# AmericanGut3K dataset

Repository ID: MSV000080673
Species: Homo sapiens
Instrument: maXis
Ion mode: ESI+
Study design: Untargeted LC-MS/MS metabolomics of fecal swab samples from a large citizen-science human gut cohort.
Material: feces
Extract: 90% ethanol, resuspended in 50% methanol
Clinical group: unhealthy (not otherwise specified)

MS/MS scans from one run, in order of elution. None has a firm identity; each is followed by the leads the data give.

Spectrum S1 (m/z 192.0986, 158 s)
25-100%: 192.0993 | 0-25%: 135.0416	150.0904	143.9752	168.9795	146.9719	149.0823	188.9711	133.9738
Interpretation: Tentative composition C9H15NNaO2+. This ion alone may not settle the call.

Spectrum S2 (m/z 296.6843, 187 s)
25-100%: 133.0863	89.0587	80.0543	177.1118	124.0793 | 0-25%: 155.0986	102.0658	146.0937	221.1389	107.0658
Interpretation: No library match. No formula scored well. Small ions: 89.0587 C4H9O2+. Often a marker: 89.0587 (polyethylene glycol unit); isomers are possible.

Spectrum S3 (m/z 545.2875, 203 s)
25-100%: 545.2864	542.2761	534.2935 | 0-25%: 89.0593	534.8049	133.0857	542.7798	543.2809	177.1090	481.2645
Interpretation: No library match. No formula scored well. Small ions: 89.0593 C4H9O2+. Often a marker: 89.0593 (polyethylene glycol unit); isomers are possible.

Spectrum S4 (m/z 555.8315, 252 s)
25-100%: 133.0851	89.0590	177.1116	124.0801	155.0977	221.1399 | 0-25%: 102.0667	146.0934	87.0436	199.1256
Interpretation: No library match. No formula scored well. Small ions: 89.0590 C4H9O2+, 87.0436 C4H7O2+. Often a marker: 89.0590 (polyethylene glycol unit); isomers are possible.

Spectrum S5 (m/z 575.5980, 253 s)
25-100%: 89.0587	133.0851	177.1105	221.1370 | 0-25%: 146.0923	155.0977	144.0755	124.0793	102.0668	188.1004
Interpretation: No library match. No formula scored well. Small ions: 144.0755 C5H10N3O2+, 89.0587 C4H9O2+. Often a marker: 89.0587 (polyethylene glycol unit); isomers are possible.

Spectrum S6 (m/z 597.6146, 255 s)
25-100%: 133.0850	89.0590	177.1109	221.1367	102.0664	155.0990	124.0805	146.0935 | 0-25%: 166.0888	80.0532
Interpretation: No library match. No formula scored well. Small ions: 89.0590 C4H9O2+. Often a marker: 89.0590 (polyethylene glycol unit); isomers are possible.

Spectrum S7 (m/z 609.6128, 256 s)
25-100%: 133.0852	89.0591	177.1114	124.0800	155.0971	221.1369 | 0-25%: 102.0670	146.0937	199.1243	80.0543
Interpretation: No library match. No formula scored well. Small ions: 89.0591 C4H9O2+. Often a marker: 89.0591 (polyethylene glycol unit); isomers are possible.

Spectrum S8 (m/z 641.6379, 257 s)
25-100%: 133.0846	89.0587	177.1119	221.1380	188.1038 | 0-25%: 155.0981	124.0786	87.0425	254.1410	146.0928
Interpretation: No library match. No formula scored well. Small ions: 89.0587 C4H9O2+. Often a marker: 89.0587 (polyethylene glycol unit); isomers are possible.

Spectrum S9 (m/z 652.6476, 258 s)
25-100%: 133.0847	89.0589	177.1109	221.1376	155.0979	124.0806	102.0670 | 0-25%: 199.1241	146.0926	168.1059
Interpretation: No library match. No formula scored well. Small ions: 89.0589 C4H9O2+. Often a marker: 89.0589 (polyethylene glycol unit); isomers are possible.

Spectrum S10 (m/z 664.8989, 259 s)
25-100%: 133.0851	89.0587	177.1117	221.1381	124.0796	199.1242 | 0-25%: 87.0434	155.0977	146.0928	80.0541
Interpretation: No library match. No formula scored well. Small ions: 89.0587 C4H9O2+, 87.0434 C4H7O2+. Often a marker: 89.0587 (polyethylene glycol unit); isomers are possible.

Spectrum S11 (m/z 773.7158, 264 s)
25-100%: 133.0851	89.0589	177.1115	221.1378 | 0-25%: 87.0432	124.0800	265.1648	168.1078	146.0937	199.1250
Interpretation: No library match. No formula scored well. Small ions: 89.0589 C4H9O2+, 87.0432 C4H7O2+. Often a marker: 89.0589 (polyethylene glycol unit); isomers are possible.

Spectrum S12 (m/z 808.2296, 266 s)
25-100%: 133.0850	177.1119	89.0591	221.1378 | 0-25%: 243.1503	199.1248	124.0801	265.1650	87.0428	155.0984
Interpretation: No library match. No formula scored well. Small ions: 89.0591 C4H9O2+. Often a marker: 89.0591 (polyethylene glycol unit); isomers are possible.

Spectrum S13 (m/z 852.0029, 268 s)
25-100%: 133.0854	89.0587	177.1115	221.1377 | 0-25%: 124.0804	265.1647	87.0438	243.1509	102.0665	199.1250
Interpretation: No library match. No formula scored well. Small ions: 89.0587 C4H9O2+, 87.0438 C4H7O2+. Often a marker: 89.0587 (polyethylene glycol unit); isomers are possible.

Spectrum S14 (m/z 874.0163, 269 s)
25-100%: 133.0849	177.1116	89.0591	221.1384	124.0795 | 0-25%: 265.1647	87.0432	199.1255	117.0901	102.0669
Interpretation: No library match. No formula scored well. Small ions: 89.0591 C4H9O2+, 87.0432 C4H7O2+. Often a marker: 89.0591 (polyethylene glycol unit); isomers are possible.

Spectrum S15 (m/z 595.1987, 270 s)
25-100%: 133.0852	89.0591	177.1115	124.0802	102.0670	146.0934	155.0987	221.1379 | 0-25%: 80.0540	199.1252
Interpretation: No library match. No formula scored well. Small ions: 89.0591 C4H9O2+. Often a marker: 89.0591 (polyethylene glycol unit); isomers are possible.
